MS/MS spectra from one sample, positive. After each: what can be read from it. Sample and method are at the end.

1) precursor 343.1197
86.099 | 6;
107.050 | 5 [C7H7O+];
109.101 | 5 [C8H13+];
115.059 | 9;
130.032 | 5;
137.061 | 6;
145.065 | 7 [C10H9O+];
159.049 | 6;
160.130 | 7;
185.126 | 6;
187.042 | 6;
194.077 | 11;
201.167 | 6;
205.069 | 7;
208.985 | 6;
215.060 | 5;
220.022 | 5;
233.070 | 5;
239.070 | 9 [C15H11O3+];
262.029 | 6;
265.059 | 8;
265.081 | 8;
266.088 | 6;
282.088 | 15;
292.074 | 11;
293.083 | 15 [C18H13O4+ (CH6O2 lost)];
293.938 | 6;
297.113 | 8 [C18H17O4+ (CH2O2 lost)];
307.095 | 8 [C19H15O4+ (2 H2O lost)];
307.137 | 8;
310.084 | 7;
311.997 | 6;
321.093 | 6;
325.109 | 100 [C19H17O5+ (H2O lost)];
326.111 | 15;
331.216 | 6
Annotation: Ion formula probably C19H19O6+. Estimated probability 0.80. Elutes at 204 s.

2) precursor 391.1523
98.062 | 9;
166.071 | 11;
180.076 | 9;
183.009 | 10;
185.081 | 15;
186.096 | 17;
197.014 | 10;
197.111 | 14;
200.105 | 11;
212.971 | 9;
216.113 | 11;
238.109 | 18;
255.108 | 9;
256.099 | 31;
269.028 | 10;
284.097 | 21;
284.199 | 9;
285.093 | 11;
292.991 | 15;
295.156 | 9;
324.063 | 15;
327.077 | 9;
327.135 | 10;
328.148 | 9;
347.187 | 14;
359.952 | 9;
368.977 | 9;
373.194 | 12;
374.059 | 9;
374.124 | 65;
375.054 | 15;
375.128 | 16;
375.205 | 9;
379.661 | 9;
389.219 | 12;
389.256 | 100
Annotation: Ion formula probably C20H19N6O3+. Much of the strong signal is not assigned to this ion. Elutes at 215 s.

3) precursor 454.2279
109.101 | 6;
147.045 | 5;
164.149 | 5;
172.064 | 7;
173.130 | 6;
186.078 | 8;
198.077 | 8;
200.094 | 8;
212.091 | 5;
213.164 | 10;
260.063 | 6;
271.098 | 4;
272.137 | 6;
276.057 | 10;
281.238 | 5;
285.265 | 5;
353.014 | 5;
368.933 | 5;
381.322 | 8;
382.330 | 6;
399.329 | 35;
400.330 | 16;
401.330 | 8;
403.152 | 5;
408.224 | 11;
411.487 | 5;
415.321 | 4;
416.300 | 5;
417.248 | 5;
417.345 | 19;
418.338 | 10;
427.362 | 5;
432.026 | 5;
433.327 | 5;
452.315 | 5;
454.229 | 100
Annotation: Precursor loses CH2O2 to 408.224. Fragments with one fitting formula: 109.101 C8H13+. Elutes at 280 s.

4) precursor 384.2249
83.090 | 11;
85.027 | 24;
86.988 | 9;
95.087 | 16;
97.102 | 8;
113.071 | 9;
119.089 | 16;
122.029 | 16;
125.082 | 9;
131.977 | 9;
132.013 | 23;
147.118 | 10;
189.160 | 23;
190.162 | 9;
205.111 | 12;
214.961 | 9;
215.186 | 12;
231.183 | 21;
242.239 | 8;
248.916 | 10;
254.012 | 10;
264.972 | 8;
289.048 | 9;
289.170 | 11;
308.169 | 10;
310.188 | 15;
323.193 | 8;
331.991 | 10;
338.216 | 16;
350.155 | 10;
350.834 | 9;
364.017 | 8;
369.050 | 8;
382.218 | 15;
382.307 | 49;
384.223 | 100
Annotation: Fragments with one fitting formula: 147.118 C11H15+, 113.071 C5H9N2O+, 97.102 C7H13+, 95.087 C7H11+. Elutes at 297 s.

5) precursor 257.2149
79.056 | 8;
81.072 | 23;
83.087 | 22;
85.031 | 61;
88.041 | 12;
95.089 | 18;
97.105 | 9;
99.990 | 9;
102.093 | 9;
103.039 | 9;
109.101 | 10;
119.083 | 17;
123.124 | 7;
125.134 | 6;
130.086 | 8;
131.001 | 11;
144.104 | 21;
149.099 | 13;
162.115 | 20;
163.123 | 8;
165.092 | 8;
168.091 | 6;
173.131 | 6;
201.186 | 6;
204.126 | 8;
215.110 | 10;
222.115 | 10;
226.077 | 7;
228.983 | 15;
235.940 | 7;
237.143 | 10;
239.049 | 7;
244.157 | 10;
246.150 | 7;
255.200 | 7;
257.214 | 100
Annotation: Unassigned. Elutes at 335 s.

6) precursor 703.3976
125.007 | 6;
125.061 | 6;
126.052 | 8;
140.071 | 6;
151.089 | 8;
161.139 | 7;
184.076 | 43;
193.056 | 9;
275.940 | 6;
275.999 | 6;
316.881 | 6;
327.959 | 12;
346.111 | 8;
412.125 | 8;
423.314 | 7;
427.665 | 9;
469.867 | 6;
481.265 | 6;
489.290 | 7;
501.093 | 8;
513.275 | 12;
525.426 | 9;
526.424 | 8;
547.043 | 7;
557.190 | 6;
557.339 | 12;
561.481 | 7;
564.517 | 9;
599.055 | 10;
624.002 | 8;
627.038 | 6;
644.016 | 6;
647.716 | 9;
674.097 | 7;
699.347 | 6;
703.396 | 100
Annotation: Precursor loses C6H10O4 to 557.339. Fragments with one fitting formula: 161.139 C6H17N4O+, 125.061 C7H9O2+. Elutes at 348 s.

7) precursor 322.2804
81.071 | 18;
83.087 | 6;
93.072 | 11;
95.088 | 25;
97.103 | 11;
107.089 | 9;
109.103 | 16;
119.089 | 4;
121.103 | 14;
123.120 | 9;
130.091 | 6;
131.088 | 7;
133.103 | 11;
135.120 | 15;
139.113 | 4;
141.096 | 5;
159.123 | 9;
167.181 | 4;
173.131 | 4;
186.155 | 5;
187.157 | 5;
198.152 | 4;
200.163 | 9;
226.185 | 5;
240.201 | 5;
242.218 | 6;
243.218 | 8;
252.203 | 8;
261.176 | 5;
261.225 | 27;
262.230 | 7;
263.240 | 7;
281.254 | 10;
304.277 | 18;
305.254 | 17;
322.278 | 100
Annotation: Precursor loses NH3 to 305.254. Elutes at 360 s.

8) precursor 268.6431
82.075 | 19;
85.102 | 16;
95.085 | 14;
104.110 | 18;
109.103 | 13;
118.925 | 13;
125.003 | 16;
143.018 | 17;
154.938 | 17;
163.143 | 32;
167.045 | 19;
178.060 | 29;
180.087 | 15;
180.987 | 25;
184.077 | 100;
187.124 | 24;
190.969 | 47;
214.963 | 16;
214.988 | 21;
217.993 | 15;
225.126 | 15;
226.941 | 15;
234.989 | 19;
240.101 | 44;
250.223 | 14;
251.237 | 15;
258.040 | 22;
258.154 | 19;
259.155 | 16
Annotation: No annotation. Elutes at 363 s.

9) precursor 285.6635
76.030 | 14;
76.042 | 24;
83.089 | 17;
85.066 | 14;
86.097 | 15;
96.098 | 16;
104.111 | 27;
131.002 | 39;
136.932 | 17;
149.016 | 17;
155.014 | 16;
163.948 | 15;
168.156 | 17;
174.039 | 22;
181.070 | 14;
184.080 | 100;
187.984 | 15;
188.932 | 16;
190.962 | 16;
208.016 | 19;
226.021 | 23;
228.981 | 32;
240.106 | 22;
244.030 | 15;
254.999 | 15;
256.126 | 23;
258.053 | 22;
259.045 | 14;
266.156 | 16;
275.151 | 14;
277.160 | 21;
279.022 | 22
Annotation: Fragments with one fitting formula: 85.066 C5H9O+. Elutes at 364 s.

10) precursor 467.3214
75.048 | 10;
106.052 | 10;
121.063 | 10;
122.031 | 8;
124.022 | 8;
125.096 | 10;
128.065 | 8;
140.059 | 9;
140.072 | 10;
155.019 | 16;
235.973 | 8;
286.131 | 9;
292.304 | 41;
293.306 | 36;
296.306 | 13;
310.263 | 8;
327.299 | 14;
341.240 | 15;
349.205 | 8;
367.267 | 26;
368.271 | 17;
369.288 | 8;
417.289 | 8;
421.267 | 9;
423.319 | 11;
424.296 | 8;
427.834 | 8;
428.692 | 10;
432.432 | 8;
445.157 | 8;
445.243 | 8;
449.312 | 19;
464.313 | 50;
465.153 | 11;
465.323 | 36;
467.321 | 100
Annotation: Precursor loses H2O to 449.312. Fragments with one fitting formula: 140.072 C7H10NO2+. Elutes at 386 s.

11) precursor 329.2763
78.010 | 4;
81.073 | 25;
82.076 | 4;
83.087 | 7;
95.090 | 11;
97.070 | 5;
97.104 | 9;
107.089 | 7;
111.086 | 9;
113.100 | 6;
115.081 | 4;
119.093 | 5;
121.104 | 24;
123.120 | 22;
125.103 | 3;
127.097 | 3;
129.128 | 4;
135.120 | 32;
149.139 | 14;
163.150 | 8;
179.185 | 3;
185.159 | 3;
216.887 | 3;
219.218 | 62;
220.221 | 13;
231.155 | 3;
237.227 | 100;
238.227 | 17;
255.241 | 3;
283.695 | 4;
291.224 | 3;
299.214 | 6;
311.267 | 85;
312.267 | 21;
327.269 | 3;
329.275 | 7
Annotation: Precursor loses H2O to 311.267. Fragments with one fitting formula: 83.087 C6H11+. Elutes at 388 s.

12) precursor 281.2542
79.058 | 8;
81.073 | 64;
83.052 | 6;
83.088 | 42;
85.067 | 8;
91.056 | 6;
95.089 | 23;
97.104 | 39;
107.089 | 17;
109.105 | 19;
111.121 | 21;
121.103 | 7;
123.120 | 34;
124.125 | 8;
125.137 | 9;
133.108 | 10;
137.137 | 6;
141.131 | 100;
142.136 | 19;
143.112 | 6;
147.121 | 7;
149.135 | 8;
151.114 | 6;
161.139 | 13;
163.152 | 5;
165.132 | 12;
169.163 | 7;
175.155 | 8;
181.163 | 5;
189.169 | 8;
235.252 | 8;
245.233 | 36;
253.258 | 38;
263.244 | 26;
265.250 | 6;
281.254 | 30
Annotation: The ion at 141.131 would be the monomer if this is a proton-bound dimer. Precursor loses H2O to 263.244, CO to 253.258, 2 H2O to 245.233. Elutes at 390 s.

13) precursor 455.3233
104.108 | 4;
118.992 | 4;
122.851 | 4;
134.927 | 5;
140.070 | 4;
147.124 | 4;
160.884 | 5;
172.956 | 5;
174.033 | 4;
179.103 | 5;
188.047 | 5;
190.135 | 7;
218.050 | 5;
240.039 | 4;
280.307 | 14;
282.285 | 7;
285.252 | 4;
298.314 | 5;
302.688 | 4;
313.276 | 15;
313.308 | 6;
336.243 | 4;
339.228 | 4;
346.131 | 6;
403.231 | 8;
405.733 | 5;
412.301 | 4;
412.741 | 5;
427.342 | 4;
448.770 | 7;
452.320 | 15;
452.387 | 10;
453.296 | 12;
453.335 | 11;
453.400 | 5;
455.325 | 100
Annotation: Fragments with one fitting formula: 147.124 C5H15N4O+, 104.108 C5H14NO+. Commonly read as 104.108 (choline), though other structures fit. Elutes at 397 s.

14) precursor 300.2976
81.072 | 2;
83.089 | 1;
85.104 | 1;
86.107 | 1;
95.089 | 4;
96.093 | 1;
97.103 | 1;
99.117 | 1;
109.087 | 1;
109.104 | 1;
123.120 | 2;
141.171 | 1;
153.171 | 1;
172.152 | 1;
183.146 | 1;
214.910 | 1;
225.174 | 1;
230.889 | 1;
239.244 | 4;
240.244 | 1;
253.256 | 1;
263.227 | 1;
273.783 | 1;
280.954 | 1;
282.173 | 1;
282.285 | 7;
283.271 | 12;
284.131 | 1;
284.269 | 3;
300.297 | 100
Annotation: Precursor loses NH3 to 283.271. Fragments with one fitting formula: 99.117 C7H15+, 97.103 C7H13+. Elutes at 398 s.

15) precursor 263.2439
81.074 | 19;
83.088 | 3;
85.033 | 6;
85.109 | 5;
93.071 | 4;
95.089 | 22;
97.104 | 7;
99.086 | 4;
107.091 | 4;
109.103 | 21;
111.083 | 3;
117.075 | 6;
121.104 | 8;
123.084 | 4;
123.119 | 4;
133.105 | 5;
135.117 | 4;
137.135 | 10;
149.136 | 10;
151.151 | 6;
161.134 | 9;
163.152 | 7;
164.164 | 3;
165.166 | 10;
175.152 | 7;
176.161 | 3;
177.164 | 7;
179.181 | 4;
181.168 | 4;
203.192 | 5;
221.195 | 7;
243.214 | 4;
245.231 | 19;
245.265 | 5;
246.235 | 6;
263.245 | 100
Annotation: Unknown. Elutes at 401 s.

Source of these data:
Species: Homo sapiens
Mass spectrometer: impact
Material: feces
Method: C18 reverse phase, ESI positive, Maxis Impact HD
Extract: ethanol-water (9:1)
Time: day 12
Clinical group: healthy
Project: Malawi Legume Study
